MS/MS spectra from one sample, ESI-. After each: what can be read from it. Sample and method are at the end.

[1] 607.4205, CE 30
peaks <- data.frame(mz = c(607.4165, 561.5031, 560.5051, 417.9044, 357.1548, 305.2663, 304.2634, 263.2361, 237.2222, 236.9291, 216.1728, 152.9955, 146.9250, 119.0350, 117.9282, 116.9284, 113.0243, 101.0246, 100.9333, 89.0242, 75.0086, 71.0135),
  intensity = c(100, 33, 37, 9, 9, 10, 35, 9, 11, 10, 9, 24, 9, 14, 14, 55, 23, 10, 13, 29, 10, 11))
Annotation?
Tentative composition C35H59O8-. RT 7.4 min.

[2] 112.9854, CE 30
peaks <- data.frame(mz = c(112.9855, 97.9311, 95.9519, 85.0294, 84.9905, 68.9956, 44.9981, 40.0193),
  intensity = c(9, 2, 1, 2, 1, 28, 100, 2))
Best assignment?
Tentative composition C2H2NaO4-. This ion alone may not settle the call. RT 7.4 min.
Peak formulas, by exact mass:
- 112.9855 = C2H2NaO4- precursor
- 68.9956 = CH2NaO2- (loss of CO2)
- 44.9981 = CHO2- (loss of CHNaO2)

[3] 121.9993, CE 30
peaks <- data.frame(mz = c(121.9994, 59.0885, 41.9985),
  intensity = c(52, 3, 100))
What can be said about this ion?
Tentative composition C4N3O2-. This scan alone may not settle the call. RT 7.3 min.

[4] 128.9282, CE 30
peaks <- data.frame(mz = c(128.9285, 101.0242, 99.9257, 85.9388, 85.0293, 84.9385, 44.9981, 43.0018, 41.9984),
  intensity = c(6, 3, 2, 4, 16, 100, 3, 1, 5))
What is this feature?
Reads as inorganic or metal-containing ion. RT 7.4 min.

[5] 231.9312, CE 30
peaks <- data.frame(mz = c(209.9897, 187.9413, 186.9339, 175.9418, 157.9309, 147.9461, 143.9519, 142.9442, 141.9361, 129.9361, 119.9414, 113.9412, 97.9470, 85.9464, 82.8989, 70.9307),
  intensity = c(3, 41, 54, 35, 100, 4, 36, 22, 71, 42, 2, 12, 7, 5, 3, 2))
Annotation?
Reads as inorganic or metal-containing ion. RT 7.4 min.

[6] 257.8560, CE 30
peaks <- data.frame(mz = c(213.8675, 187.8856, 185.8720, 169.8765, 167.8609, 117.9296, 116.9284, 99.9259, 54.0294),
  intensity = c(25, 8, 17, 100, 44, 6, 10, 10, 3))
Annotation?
Reads as inorganic or metal-containing ion. RT 7.4 min.

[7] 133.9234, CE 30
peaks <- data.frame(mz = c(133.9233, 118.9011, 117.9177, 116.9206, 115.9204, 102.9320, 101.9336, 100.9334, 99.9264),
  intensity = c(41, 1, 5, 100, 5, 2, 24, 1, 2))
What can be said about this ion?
Reads as inorganic or metal-containing ion. RT 7.4 min.

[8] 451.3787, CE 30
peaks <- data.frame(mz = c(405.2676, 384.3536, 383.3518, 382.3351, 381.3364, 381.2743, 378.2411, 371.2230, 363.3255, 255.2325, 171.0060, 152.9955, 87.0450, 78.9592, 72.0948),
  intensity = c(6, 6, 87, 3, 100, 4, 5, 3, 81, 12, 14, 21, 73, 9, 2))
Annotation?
Tentatively CCCCCCCCCCC=CCCCCCCCCCCC(OC(=O)CCC)C(=O)O or a related isomer (C28H52O4, [M-H]-). Likely class: Fatty Acyls. RT 7.4 min.
Peak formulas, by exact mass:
- 383.3518 = C24H47O3- (loss of C4H4O)
- 381.3364 = C24H45O3- (loss of C4H6O)
- 363.3255 = C24H43O2- (loss of C4H8O2)
- 255.2325 = C16H31O2- (loss of C12H20O2)
- 87.0450 = C4H7O2-

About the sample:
Sample origin: Mus musculus
MS platform: Thermo Orbitrap Exploris 120
Sample: time: 8 weeks; extract: 80% methanol-water; material: ileal contents; strain: C57BL/6J; treatment: sodium fluoride (gavage); dose: 12 mg/kg
Data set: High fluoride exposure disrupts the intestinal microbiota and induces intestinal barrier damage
